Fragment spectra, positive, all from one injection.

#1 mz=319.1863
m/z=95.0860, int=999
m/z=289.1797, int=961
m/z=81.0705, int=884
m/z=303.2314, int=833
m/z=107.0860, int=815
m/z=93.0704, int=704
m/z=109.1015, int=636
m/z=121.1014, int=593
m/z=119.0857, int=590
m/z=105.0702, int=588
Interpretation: Fragments with one fitting formula: 121.1014 C9H13+, 119.0857 C9H11+, 109.1015 C8H13+, 107.0860 C8H11+, 105.0702 C8H9+, 95.0860 C7H11+, 93.0704 C7H9+, 81.0705 C6H9+. No formula scored well. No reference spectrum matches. Retention 11.3 min.

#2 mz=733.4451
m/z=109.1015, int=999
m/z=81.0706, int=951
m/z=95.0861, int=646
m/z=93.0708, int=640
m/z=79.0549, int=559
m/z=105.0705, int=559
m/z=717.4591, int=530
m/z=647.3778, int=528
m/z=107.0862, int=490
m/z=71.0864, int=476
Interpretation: Fragments with one fitting formula: 109.1015 C8H13+, 107.0862 C8H11+, 105.0705 C8H9+, 95.0861 C7H11+. No formula scored well. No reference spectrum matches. Retention 12.3 min.

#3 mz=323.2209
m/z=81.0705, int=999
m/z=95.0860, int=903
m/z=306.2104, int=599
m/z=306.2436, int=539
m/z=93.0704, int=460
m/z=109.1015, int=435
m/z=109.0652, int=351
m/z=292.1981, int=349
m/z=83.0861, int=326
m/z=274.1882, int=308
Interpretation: Fragments with one fitting formula: 109.1015 C8H13+, 109.0652 C7H9O+, 95.0860 C7H11+, 93.0704 C7H9+, 83.0861 C6H11+. No formula scored well. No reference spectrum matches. Retention 11.1 min.

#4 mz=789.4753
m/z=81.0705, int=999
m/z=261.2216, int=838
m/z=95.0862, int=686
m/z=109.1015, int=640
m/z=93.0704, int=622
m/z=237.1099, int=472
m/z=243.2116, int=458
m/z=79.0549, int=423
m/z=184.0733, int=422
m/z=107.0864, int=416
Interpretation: Fragments with one fitting formula: 109.1015 C8H13+, 95.0862 C7H11+, 93.0704 C7H9+, 81.0705 C6H9+. No formula scored well. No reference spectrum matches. Retention 12.9 min.

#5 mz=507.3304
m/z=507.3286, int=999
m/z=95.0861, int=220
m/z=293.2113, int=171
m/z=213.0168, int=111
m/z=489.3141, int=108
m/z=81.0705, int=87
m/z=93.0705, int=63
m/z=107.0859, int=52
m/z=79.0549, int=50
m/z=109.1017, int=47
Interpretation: Fragments with one fitting formula: 109.1017 C8H13+, 107.0859 C8H11+, 95.0861 C7H11+, 93.0705 C7H9+, 79.0549 C6H7+. No formula scored well. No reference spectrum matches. Retention 12.4 min.

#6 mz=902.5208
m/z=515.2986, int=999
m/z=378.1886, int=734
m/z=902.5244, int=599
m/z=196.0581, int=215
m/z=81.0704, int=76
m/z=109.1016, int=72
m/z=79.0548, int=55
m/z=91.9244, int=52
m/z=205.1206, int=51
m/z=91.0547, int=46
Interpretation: C47H77NNaO14+; most likely C47H77NO14 as [M+Na]+. No structure assigned. Retention 13.1 min.
Annotated peaks: 79.0548 C6H7+ | 81.0704 C6H9+ | 91.0547 C7H7+ | 109.1016 C8H13+ | 196.0581 C7H11NNaO4+ | 205.1206 C11H18NaO2+ | 378.1886 C18H29NNaO6+ | 515.2986 C28H44NaO7+ | 902.5244 precursor

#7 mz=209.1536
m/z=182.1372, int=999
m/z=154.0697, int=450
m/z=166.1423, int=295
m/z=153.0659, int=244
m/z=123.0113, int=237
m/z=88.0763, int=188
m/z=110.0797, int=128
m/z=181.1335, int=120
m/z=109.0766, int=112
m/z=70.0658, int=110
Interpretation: No formula scored well. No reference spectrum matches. Retention 11.7 min.

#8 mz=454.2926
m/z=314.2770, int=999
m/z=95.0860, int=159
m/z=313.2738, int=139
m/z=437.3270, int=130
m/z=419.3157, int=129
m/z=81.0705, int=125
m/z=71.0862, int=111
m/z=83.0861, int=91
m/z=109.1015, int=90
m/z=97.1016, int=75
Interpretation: Ion formula probably C21H45NO7P+. Retention 12.3 min.

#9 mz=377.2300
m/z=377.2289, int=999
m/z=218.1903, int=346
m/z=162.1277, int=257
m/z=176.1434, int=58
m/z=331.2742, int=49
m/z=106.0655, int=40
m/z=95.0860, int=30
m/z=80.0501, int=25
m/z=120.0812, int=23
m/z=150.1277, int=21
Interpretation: Ion formula probably C20H34NaO5+. This ion alone may not settle the call. Retention 12.7 min.

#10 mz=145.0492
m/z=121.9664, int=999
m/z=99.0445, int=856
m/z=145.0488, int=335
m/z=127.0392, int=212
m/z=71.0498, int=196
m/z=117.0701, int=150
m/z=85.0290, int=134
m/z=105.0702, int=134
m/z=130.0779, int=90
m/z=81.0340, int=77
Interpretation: Composition C6H9O4+; not identified further. A better scan would help confirm this. Retention 12.0 min.
Annotated peaks: 71.0498 C4H7O+ (C2H2O3 lost) | 81.0340 C5H5O+ (CH2O2 + H2O lost) | 85.0290 C4H5O2+ (C2H4O2 lost) | 99.0445 C5H7O2+ (CH2O2 lost) | 127.0392 C6H7O3+ (H2O lost) | 145.0488 precursor

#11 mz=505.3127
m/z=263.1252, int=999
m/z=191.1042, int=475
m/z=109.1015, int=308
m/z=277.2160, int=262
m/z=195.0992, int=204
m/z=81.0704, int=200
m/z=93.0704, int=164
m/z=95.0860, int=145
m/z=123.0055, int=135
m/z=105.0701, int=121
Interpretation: Fragments with one fitting formula: 109.1015 C8H13+, 105.0701 C8H9+, 95.0860 C7H11+, 93.0704 C7H9+, 81.0704 C6H9+. Ranked ion formulas (unconfirmed): C27H46NaO7+ (score 0.19, explains 96%). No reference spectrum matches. Retention 13.2 min.

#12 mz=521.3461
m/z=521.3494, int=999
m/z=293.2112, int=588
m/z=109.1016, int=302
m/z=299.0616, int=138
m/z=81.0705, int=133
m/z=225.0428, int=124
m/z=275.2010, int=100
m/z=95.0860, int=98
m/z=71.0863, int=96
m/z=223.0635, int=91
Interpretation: Fragments with one fitting formula: 109.1016 C8H13+, 95.0860 C7H11+. No formula scored well. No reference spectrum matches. Retention 12.7 min.

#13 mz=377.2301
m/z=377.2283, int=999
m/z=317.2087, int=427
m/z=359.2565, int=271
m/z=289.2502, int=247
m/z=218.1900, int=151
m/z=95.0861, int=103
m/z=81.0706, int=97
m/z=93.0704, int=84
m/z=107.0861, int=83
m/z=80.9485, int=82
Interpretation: C20H34NaO5+; most likely C20H34O5 as [M+Na]+. No structure assigned. Retention 12.3 min.
Annotated peaks: 81.0706 C6H9+ | 93.0704 C7H9+ | 95.0861 C7H11+ | 107.0861 C8H11+ | 289.2502 C18H34NaO+ (C2O4 lost) | 317.2087 C18H30NaO3+ (C2H4O2 lost) | 377.2283 precursor

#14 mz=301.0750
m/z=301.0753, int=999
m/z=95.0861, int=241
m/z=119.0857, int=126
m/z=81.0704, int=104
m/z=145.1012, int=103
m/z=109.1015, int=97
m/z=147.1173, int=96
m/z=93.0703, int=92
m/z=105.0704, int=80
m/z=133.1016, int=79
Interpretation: Fragments with one fitting formula: 147.1173 C11H15+, 145.1012 C11H13+, 133.1016 C10H13+, 119.0857 C9H11+, 109.1015 C8H13+, 105.0704 C8H9+, 95.0861 C7H11+, 93.0703 C7H9+, 81.0704 C6H9+. No formula scored well. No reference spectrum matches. Retention 13.3 min.

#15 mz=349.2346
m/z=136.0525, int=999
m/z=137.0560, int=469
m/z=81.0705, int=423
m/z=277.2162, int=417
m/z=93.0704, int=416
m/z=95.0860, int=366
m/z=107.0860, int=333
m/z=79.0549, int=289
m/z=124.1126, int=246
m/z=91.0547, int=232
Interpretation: Ion formula probably C19H34NaO4+. This ion alone may not settle the call. Retention 12.2 min.
Annotated peaks: 79.0549 C6H7+ | 81.0705 C6H9+ | 91.0547 C7H7+ | 93.0704 C7H9+ | 95.0860 C7H11+ | 107.0860 C8H11+ | 136.0525 C8H8O2+• | 277.2162 C18H29O2+ (CH5NaO2 lost)

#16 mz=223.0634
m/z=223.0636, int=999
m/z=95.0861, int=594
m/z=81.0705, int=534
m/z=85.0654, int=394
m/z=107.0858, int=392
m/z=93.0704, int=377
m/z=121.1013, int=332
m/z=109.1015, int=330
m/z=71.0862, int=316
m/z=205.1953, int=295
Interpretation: Fragments with one fitting formula: 107.0858 C8H11+, 95.0861 C7H11+, 93.0704 C7H9+, 85.0654 C5H9O+, 81.0705 C6H9+. No formula scored well. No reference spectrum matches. Retention 13.2 min.

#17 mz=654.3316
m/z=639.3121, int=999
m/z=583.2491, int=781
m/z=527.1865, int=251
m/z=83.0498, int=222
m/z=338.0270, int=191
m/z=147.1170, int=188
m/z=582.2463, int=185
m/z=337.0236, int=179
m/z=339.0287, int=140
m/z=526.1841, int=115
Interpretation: Ion formula probably C33H54NO8P2+. A better scan would help confirm this. Retention 13.6 min.

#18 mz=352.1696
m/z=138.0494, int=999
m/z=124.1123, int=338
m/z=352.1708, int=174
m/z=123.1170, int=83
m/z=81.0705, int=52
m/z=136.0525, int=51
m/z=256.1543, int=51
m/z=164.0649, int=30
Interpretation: Fragments with one fitting formula: 124.1123 C8H14N+, 123.1170 C9H15+, 81.0705 C6H9+. No formula scored well. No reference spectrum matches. Retention 12.2 min.

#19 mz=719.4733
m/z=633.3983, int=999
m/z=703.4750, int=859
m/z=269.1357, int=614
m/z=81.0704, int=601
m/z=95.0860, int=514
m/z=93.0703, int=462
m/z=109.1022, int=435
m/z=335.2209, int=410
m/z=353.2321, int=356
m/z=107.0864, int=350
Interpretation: Fragments with one fitting formula: 95.0860 C7H11+, 93.0703 C7H9+, 81.0704 C6H9+. No formula scored well. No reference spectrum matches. Retention 13.1 min.

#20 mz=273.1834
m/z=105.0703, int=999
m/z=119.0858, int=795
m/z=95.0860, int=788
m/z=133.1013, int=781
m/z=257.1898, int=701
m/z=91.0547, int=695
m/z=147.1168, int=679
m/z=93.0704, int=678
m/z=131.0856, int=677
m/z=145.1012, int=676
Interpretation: Fragments with one fitting formula: 147.1168 C11H15+, 145.1012 C11H13+, 133.1013 C10H13+, 131.0856 C10H11+, 119.0858 C9H11+, 105.0703 C8H9+, 95.0860 C7H11+, 93.0704 C7H9+, 91.0547 C7H7+. No formula scored well. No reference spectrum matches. Retention 11.3 min.

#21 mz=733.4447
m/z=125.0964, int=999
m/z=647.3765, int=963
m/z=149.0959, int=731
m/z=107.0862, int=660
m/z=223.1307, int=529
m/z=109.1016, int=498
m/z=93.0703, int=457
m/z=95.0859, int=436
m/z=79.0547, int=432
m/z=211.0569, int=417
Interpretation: Fragments with one fitting formula: 149.0959 C10H13O+, 125.0964 C8H13O+, 109.1016 C8H13+, 107.0862 C8H11+, 95.0859 C7H11+, 93.0703 C7H9+, 79.0547 C6H7+. No formula scored well. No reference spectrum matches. Retention 13.3 min.

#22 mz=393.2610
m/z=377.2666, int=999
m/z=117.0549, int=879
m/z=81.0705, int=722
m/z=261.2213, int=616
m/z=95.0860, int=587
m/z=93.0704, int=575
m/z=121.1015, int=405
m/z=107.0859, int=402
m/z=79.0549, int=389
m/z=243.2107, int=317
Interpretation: Ion formula probably C21H38NaO5+. The call may need more than this one scan. Retention 12.4 min.
Annotated peaks: 79.0549 C6H7+ | 81.0705 C6H9+ | 93.0704 C7H9+ | 95.0860 C7H11+ | 107.0859 C8H11+ | 117.0549 C5H9O3+ | 121.1015 C9H13+ | 243.2107 C18H27+ | 261.2213 C18H29O+

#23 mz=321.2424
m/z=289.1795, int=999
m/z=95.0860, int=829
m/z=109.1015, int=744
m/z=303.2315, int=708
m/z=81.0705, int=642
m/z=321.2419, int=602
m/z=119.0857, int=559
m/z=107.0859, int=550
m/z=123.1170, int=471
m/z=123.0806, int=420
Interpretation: Composition C20H33O3+; not identified further. Retention 11.7 min.
Annotated peaks: 81.0705 C6H9+ | 95.0860 C7H11+ | 107.0859 C8H11+ | 109.1015 C8H13+ | 119.0857 C9H11+ | 123.0806 C8H11O+ | 123.1170 C9H15+ | 303.2315 C20H31O2+ (H2O lost) | 321.2419 precursor

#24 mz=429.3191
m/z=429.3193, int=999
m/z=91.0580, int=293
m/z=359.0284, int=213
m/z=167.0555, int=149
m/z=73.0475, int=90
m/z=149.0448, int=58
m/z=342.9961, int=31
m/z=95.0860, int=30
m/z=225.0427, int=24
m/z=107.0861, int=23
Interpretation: Reads as siloxane background ion. Retention 13.1 min.

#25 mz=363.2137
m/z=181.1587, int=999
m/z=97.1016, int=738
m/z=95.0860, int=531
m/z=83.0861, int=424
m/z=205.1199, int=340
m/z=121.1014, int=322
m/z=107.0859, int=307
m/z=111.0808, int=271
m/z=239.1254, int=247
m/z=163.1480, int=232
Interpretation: Ion formula probably C19H32NaO5+. This ion alone may not settle the call. Retention 11.2 min.
Annotated peaks: 83.0861 C6H11+ | 95.0860 C7H11+ | 97.1016 C7H13+ | 107.0859 C8H11+ | 111.0808 C7H11O+ | 121.1014 C9H13+ | 163.1480 C12H19+ | 181.1587 C12H21O+ | 205.1199 C11H18NaO2+ | 239.1254 C11H20NaO4+

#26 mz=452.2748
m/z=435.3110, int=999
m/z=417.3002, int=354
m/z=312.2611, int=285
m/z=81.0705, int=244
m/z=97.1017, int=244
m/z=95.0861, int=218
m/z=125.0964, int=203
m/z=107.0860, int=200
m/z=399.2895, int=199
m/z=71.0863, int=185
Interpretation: Fragments with one fitting formula: 125.0964 C8H13O+, 107.0860 C8H11+, 97.1017 C7H13+, 95.0861 C7H11+. No formula scored well. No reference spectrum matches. Retention 11.6 min.

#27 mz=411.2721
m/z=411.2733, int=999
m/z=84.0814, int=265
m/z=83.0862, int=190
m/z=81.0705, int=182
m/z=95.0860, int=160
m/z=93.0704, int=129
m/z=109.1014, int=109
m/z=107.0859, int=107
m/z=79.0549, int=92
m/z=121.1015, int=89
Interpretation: Fragments with one fitting formula: 121.1015 C9H13+, 109.1014 C8H13+, 107.0859 C8H11+, 95.0860 C7H11+, 93.0704 C7H9+. No formula scored well. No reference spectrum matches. Retention 11.7 min.

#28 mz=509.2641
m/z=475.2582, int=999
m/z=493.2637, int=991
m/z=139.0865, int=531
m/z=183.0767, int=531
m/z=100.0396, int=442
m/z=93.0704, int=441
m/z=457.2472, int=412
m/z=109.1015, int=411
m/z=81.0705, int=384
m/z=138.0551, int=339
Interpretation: Composition C29H37N2O6+; not identified further. Retention 11.4 min.
Annotated peaks: 81.0705 C6H9+ | 93.0704 C7H9+ | 100.0396 C4H6NO2+ | 109.1015 C8H13+ | 138.0551 C7H8NO2+ | 139.0865 C7H11N2O+ | 183.0767 C8H11N2O3+ | 457.2472 C26H35NO6+•

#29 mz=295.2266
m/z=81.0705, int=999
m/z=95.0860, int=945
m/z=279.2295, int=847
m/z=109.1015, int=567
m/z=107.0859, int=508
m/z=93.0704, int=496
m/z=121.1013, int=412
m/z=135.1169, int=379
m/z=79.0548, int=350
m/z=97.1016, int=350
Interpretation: Fragments with one fitting formula: 135.1169 C10H15+, 121.1013 C9H13+, 109.1015 C8H13+, 107.0859 C8H11+, 97.1016 C7H13+, 95.0860 C7H11+, 93.0704 C7H9+, 81.0705 C6H9+, 79.0548 C6H7+. No formula scored well. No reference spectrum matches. Retention 11.3 min.

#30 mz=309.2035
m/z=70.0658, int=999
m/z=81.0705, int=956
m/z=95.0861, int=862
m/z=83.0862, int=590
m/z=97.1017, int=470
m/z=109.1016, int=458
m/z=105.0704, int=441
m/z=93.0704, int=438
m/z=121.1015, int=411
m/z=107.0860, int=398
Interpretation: Fragments with one fitting formula: 109.1016 C8H13+, 107.0860 C8H11+, 105.0704 C8H9+, 97.1017 C7H13+, 95.0861 C7H11+, 93.0704 C7H9+, 81.0705 C6H9+. No formula scored well. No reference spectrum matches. Retention 13.0 min.

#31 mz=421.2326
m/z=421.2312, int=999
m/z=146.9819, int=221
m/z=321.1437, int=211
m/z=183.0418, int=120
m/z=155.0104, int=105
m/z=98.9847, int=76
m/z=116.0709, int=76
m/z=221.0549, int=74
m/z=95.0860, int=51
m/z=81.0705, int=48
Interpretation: Fragments with one fitting formula: 116.0709 C5H10NO2+, 95.0860 C7H11+, 81.0705 C6H9+. No formula scored well. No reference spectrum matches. Retention 12.4 min.

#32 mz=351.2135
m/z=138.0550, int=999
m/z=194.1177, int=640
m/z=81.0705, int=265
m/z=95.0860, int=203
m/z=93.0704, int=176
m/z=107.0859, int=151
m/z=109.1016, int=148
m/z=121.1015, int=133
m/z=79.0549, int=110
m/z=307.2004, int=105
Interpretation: Ion formula probably C18H32NaO5+. A better scan would help confirm this. Much of the strong signal is not assigned to this ion. Retention 11.3 min.

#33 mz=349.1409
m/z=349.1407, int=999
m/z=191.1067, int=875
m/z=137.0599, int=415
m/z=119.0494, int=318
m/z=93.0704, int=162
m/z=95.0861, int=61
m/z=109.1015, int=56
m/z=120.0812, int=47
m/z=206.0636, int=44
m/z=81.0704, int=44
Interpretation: Fragments with one fitting formula: 137.0599 C8H9O2+, 120.0812 C8H10N+, 109.1015 C8H13+, 95.0861 C7H11+, 93.0704 C7H9+. Ranked ion formulas (unconfirmed): C20H22NaO4+ (score 0.12, explains 86%). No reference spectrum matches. Retention 13.1 min.

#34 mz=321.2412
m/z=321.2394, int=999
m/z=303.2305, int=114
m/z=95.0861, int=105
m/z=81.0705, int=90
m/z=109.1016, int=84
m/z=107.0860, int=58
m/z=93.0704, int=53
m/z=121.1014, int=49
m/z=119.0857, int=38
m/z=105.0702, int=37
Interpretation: Neutral losses: H2O to 303.2305. Fragments with one fitting formula: 121.1014 C9H13+, 119.0857 C9H11+, 109.1016 C8H13+, 107.0860 C8H11+, 105.0702 C8H9+, 95.0861 C7H11+, 93.0704 C7H9+. No formula scored well. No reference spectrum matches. Retention 12.3 min.

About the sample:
Species: Streptomyces clavuligerus
Acquired on: Q Exactive
Extract: methanol
Genotype: nocE overexpression
Title: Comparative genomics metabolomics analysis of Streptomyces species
